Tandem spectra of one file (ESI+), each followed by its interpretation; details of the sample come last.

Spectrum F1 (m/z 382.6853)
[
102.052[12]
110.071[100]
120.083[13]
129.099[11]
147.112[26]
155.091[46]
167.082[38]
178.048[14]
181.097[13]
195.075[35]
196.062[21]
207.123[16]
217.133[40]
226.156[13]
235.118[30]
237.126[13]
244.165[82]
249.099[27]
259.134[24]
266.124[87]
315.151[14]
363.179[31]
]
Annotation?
No formula scored well. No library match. Retention time: 2.7 min.

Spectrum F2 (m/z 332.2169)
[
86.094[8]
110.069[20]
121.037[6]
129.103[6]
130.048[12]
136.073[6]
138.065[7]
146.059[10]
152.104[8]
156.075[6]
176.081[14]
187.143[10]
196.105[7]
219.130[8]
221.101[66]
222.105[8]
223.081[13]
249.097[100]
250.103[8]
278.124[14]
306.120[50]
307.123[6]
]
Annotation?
Ion C15H30N3O5+, likely [M+H]+ of C15H29N3O5; structure open. Much of the strong signal is not assigned to this ion. Retention time: 2.7 min.

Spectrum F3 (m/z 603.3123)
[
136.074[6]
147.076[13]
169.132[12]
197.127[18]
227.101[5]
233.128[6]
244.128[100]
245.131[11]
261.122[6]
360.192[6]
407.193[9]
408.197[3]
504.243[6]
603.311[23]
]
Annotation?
[M+H]+ of C29H42N6O8; probably CC(C)C(N)C(=O)N1CCCC1C(=O)NC(Cc1ccc(O)cc1)C(=O)N1CCCC1C(=O)NC(CCC(N)=O)C(=O)O or a near isomer. Class: Polypeptides. Retention time: 2.8 min.
Structure candidates for C29H42N6O8 [M+H]+, most likely first: CC(C)C(N)C(=O)N1CCCC1C(=O)NC(Cc1ccc(O)cc1)C(=O)N1CCCC1C(=O)NC(CCC(N)=O)C(=O)O 78%; other 22%
Peak assignments: 603.311 precursor; 504.243 C24H34N5O7+ loss of C5H9NO; 261.122 C14H17N2O3+; 244.128 C10H18N3O4+; 233.128 C13H17N2O2+; 197.127 C10H17N2O2+; 169.132 C9H17N2O+; 147.076 C5H11N2O3+; 136.074 C8H10NO+

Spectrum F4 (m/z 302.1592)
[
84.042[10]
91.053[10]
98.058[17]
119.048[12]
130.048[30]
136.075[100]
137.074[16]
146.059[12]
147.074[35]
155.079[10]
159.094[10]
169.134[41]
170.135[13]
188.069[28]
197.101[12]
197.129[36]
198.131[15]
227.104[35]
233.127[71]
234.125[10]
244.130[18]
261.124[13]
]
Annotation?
Small ions: 169.134 C9H17N2O+, 91.053 C7H7+. No formula scored well. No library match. Retention time: 2.8 min.

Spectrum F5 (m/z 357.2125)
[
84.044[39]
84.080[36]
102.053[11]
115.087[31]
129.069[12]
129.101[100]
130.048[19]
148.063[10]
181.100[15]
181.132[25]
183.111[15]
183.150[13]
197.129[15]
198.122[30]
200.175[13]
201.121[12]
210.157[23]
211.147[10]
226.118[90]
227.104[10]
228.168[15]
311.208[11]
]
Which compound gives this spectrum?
Tentative composition C16H29N4O5+. Retention time: 2.8 min.
Structure candidates, most likely first: Lys-Asp-Ile, CCC(C)C(NC(=O)C(CC(=O)O)NC(=O)C(N)CCCCN)C(=O)O as [M+H-H2O]+ 9%; C=C(NC(=O)C(CCCCN)NC=O)C(=O)NC(C(=O)O)C(C)CC as [M+H]+ (in silico) 3%; other 88%
Peak assignments: 311.208 C15H27N4O3+ loss of CH2O2; 228.168 C11H22N3O2+ loss of C5H7NO3; 226.118 C10H16N3O3+ loss of C6H13NO2; 210.157 C11H20N3O+ loss of C5H9NO4; 201.121 C9H17N2O3+ loss of C7H12N2O2; 198.122 C9H16N3O2+ loss of C7H13NO3; 197.129 C10H17N2O2+ loss of C6H12N2O3; 183.111 C9H15N2O2+ loss of C7H14N2O3; 181.132 C10H17N2O+ loss of C6H12N2O4; 181.100 C14H13+ loss of C2H16N4O5; 130.048 C5H8NO3+; 129.101 C6H13N2O+; 129.069 C10H9+; 115.087 C5H11N2O+; 84.080 C5H10N+; 84.044 C4H6NO+

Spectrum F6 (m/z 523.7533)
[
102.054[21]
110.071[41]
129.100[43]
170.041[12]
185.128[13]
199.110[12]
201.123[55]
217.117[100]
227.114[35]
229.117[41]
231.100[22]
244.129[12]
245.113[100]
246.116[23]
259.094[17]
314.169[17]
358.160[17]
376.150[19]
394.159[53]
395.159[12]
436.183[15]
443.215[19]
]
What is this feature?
Small ions: 102.054 C4H8NO2+. No formula scored well. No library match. Retention time: 2.9 min.

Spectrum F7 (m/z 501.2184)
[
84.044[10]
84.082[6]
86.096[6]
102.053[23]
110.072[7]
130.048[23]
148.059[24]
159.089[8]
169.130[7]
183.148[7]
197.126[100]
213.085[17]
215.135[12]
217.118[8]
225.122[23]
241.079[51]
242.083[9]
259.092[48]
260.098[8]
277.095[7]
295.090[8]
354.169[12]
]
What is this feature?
Ion C21H33N4O10+, likely [M+H]+ of C21H32N4O10; structure open. Class: Polypeptides. Retention time: 2.9 min.
Structure candidates for C21H32N4O10 [M+H]+, most likely first: CC(C)CC(NC(=O)C1CCC(=O)N1)C(=O)NC(CCC(=O)O)C(=O)NC(CCC(=O)O)C(=O)O (in silico) 8%; CCC(C)C(NC(=O)C1CCC(=O)N1)C(=O)NC(CCC(=O)O)C(=O)NC(CCC(=O)O)C(=O)O (in silico) 7%; other 85%
Peak assignments: 295.090 C13H15N2O6+; 277.095 C5H17N4O9+; 259.092 C10H15N2O6+; 241.079 C10H13N2O5+; 225.122 C11H17N2O3+; 217.118 C9H17N2O4+; 213.085 C9H13N2O4+; 197.126 C10H17N2O2+; 183.148 C10H19N2O+; 148.059 C5H10NO4+; 130.048 C5H8NO3+; 86.096 C5H12N+; 84.044 C4H6NO+

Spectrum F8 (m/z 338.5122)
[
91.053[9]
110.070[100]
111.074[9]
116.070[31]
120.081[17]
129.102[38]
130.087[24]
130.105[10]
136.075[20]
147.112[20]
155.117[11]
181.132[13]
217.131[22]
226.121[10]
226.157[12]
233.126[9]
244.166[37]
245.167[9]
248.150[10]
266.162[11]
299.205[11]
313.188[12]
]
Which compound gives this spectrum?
Small ions: 130.087 C6H12NO2+, 120.081 C8H10N+, 116.070 C5H10NO2+, 91.053 C7H7+. No formula scored well. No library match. Retention time: 2.9 min.

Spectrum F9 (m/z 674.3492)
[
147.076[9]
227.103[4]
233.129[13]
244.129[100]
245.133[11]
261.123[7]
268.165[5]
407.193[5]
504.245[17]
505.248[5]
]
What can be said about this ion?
[M+H]+ of C32H47N7O9; a weak lead is CC(N)C(=O)NC(C(=O)N1CCCC1C(=O)NC(Cc1ccc(O)cc1)C(=O)N1CCCC1C(=O)NC(CCC(N)=O)C(=O)O)C(C)C or something close to it. Retention time: 3.0 min.
Structure candidates for C32H47N7O9 [M+H]+, most likely first: CC(N)C(=O)NC(C(=O)N1CCCC1C(=O)NC(Cc1ccc(O)cc1)C(=O)N1CCCC1C(=O)NC(CCC(N)=O)C(=O)O)C(C)C 51%; other 49%
Peak assignments: 261.123 C14H17N2O3+; 233.129 C13H17N2O2+; 147.076 C5H11N2O3+

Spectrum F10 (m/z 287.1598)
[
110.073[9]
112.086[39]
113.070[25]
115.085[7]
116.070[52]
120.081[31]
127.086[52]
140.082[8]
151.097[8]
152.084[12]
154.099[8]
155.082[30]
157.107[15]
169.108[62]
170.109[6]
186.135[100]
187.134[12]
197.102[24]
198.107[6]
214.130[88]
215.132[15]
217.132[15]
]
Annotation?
Small ions: 120.081 C8H10N+, 116.070 C5H10NO2+, 115.085 C5H11N2O+. Tentative formulas, best first: C13H23N2O5+ 0.27. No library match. Retention time: 3.1 min.

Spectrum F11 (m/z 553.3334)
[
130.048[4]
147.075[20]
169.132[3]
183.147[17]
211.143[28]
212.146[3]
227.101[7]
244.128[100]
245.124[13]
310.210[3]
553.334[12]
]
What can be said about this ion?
[M+H]+ of C26H44N6O7; a weak lead is CC(C)CC(N)C(=O)N1CCCC1C(=O)NC(C(=O)N1CCCC1C(=O)NC(CCC(N)=O)C(=O)O)C(C)C or something close to it. Retention time: 3.1 min.
Structure candidates for C26H44N6O7 [M+H]+, most likely first: CC(C)CC(N)C(=O)N1CCCC1C(=O)NC(C(=O)N1CCCC1C(=O)NC(CCC(N)=O)C(=O)O)C(C)C 54%; CCC(C)C(N)C(=O)N1CCCC1C(=O)NC(C(=O)N1CCCC1C(=O)NC(CCC(N)=O)C(=O)O)C(C)C (in silico) 7%; other 39%
Peak assignments: 553.334 precursor; 244.128 C10H18N3O4+; 211.143 C11H19N2O2+; 183.147 C10H19N2O+; 147.075 C5H11N2O3+

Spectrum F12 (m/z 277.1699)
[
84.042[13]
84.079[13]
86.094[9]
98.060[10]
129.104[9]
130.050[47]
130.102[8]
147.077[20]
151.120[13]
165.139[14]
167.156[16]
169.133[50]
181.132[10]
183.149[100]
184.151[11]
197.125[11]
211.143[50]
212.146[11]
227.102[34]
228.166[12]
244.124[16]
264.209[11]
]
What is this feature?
Small ions: 84.079 C5H10N+. No formula scored well. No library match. Retention time: 3.1 min.

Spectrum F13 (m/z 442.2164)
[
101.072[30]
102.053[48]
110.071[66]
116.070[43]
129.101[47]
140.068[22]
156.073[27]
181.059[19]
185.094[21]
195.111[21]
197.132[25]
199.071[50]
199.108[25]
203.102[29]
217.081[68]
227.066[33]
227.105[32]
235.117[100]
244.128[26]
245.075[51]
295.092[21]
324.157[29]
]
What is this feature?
Small ions: 116.070 C5H10NO2+. No formula scored well. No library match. Retention time: 3.1 min.

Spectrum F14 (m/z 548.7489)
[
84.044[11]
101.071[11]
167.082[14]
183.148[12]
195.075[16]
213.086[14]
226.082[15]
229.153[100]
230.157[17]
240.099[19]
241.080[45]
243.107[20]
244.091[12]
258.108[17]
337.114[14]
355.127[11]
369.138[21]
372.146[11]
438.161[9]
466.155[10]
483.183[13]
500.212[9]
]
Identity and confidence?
Small ions: 101.071 C4H9N2O+, 84.044 C4H6NO+. No formula scored well. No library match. Retention time: 3.2 min.

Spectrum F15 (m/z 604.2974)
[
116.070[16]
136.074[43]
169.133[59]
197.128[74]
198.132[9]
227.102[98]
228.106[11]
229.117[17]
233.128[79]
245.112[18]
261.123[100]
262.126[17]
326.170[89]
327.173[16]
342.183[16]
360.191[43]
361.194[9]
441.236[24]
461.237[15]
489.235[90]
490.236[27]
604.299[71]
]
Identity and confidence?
[M+H]+ of C29H41N5O9; probably beta-casochemotide-1, CC(C)C(NC(=O)C1CCCN1C(=O)C(N)Cc1ccc(O)cc1)C(=O)NC(CCC(=O)O)C(=O)N1CCCC1C(=O)O or a near isomer. Class: Polypeptides. Retention time: 3.2 min.
Structure candidates for C29H41N5O9 [M+H]+, most likely first: beta-casochemotide-1, CC(C)C(NC(=O)C1CCCN1C(=O)C(N)Cc1ccc(O)cc1)C(=O)NC(CCC(=O)O)C(=O)N1CCCC1C(=O)O 74%; other 26%
Peak assignments: 604.299 precursor; 441.236 C25H33N2O5+ loss of C4H9N3O4; 342.183 C12H28N3O8+; 261.123 C14H17N2O3+; 245.112 C10H17N2O5+; 233.128 C13H17N2O2+; 229.117 C10H17N2O4+; 227.102 C10H15N2O4+; 197.128 C10H17N2O2+; 169.133 C9H17N2O+; 136.074 C8H10NO+; 116.070 C5H10NO2+

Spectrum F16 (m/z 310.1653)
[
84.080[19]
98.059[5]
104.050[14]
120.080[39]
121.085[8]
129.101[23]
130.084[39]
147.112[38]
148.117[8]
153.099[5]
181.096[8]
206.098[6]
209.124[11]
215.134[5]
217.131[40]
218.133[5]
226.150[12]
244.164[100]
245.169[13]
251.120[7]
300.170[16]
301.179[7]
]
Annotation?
Small ions: 120.080 C8H10N+, 84.080 C5H10N+. No formula scored well. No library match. Retention time: 3.2 min.

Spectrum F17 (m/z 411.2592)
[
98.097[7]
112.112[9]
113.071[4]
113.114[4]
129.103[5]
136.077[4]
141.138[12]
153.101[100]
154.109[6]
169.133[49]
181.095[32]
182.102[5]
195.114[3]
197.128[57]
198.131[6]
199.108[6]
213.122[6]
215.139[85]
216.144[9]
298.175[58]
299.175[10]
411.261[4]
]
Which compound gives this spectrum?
Ion C20H35N4O5+, likely [M+H]+ of C20H34N4O5; structure open. Retention time: 3.3 min.
Peak assignments: 411.261 precursor; 298.175 C14H24N3O4+ loss of C6H11NO; 215.139 C10H19N2O3+ loss of C10H16N2O2; 213.122 C10H17N2O3+ loss of C10H18N2O2; 199.108 C9H15N2O3+; 197.128 C10H17N2O2+; 182.102 C6H16NO5+; 181.095 C9H13N2O2+; 169.133 C9H17N2O+; 153.101 C8H13N2O+; 141.138 C8H17N2+; 129.103 C6H13N2O+; 113.071 C5H9N2O+; 112.112 C7H14N+

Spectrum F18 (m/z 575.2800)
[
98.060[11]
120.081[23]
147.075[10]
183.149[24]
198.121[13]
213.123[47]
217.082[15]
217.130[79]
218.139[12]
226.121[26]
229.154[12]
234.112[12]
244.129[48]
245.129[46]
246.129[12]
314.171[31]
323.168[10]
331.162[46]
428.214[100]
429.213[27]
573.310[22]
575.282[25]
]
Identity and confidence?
[M+H]+ of C27H38N6O8; a weak lead is NC(=O)CCC(NC(=O)C1CCCN1C(=O)C1CCCN1C(=O)C(N)Cc1ccccc1)C(=O)NC(CO)C(=O)O or something close to it. Class: Polypeptides. Retention time: 3.3 min.
Structure candidates for C27H38N6O8 [M+H]+, most likely first: NC(=O)CCC(NC(=O)C1CCCN1C(=O)C1CCCN1C(=O)C(N)Cc1ccccc1)C(=O)NC(CO)C(=O)O 41%; other 59%
Peak assignments: 575.282 precursor; 245.129 C19H17+; 234.112 C13H16NO3+; 229.154 C11H21N2O3+; 226.121 C15H16NO+; 213.123 C10H17N2O3+; 198.121 C9H16N3O2+; 183.149 C10H19N2O+; 147.075 C5H11N2O3+; 120.081 C8H10N+; 98.060 C5H8NO+

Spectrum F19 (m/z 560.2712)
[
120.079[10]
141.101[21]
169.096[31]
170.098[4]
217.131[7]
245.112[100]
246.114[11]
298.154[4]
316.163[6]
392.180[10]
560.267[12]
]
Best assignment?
[M+H]+ of C27H37N5O8; probably CC(N)C(=O)N1CCCC1C(=O)NC(Cc1ccccc1)C(=O)N1CCCC1C(=O)NC(CCC(=O)O)C(=O)O or a near isomer. Class: Polypeptides. Retention time: 3.3 min.
Structure candidates for C27H37N5O8 [M+H]+, most likely first: CC(N)C(=O)N1CCCC1C(=O)NC(Cc1ccccc1)C(=O)N1CCCC1C(=O)NC(CCC(=O)O)C(=O)O 78%; other 22%
Peak assignments: 560.267 precursor; 316.163 C17H22N3O3+; 298.154 C17H20N3O2+; 245.112 C10H17N2O5+; 169.096 C8H13N2O2+; 141.101 C7H13N2O+; 120.079 C8H10N+

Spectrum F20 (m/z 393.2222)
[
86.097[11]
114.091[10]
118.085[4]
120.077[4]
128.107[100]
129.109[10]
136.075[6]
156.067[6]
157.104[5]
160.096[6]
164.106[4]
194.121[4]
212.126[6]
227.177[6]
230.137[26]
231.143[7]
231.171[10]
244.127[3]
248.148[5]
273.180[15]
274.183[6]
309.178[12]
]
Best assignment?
Tentative composition C17H33N2O8+. Retention time: 3.3 min.
Peak assignments: 309.178 C16H25N2O4+ loss of CH8O4; 273.180 C13H25N2O4+ loss of C4H8O4; 248.148 C11H22NO5+ loss of C6H11NO3; 231.171 C16H23O+ loss of CH10N2O7; 230.137 C11H20NO4+ loss of C6H13NO4; 212.126 C11H18NO3+ loss of C6H15NO5; 164.106 C10H14NO+; 160.096 C7H14NO3+; 136.075 C8H10NO+; 128.107 C7H14NO+; 118.085 C5H12NO2+; 114.091 C6H12NO+; 86.097 C5H12N+

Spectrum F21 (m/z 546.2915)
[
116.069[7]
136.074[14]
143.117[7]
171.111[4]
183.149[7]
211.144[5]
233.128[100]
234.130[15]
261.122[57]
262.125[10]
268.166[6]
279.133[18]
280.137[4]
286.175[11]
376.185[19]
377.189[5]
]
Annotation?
[M+H]+ of C27H39N5O7; a weak lead is CC(N)C(=O)NC(C(=O)N1CCCC1C(=O)NC(Cc1ccc(O)cc1)C(=O)N1CCCC1C(=O)O)C(C)C or something close to it. Class: Polypeptides. Retention time: 3.4 min.
Structure candidates for C27H39N5O7 [M+H]+, most likely first: CC(N)C(=O)NC(C(=O)N1CCCC1C(=O)NC(Cc1ccc(O)cc1)C(=O)N1CCCC1C(=O)O)C(C)C 63%; other 37%
Peak assignments: 286.175 C13H24N3O4+; 279.133 C14H19N2O4+; 261.122 C14H17N2O3+; 233.128 C13H17N2O2+; 211.144 C11H19N2O2+; 183.149 C10H19N2O+; 171.111 C8H15N2O2+; 143.117 C7H15N2O+; 116.069 C5H10NO2+

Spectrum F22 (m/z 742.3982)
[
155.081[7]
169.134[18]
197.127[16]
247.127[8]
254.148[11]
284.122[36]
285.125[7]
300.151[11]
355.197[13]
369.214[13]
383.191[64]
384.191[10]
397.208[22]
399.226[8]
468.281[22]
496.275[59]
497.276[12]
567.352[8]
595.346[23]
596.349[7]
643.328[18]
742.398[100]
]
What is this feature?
[M+H]+ of C33H55N7O12; a weak lead is CCC(C)C(NC(=O)C(CCC(=O)O)NC(=O)CNC(=O)C1CCCN1C(=O)C(N)C(C)C)C(=O)NC(C(=O)NC(CCC(=O)O)C(=O)O)C(C)C or something close to it. Retention time: 3.4 min.
Structure candidates for C33H55N7O12 [M+H]+, most likely first: CCC(C)C(NC(=O)C(CCC(=O)O)NC(=O)CNC(=O)C1CCCN1C(=O)C(N)C(C)C)C(=O)NC(C(=O)NC(CCC(=O)O)C(=O)O)C(C)C 61%; CC(C)CC(NC(=O)C(CCC(=O)O)NC(=O)CNC(=O)C1CCCN1C(=O)C(N)C(C)C)C(=O)NC(C(=O)NC(CCC(=O)O)C(=O)O)C(C)C (in silico) 3%; other 36%
Peak assignments: 742.398 precursor; 643.328 C28H47N6O11+ loss of C5H9NO; 369.214 C22H29N2O3+; 254.148 C12H20N3O3+; 197.127 C10H17N2O2+; 155.081 C7H11N2O2+

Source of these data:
Organism or sample type: Staphylococcus aureus
Instrument: impact
Method: positive polarity, MS2
Time: 2.0 h
Medium: RPMI + 10% LB
Strain: LAC
Dataset: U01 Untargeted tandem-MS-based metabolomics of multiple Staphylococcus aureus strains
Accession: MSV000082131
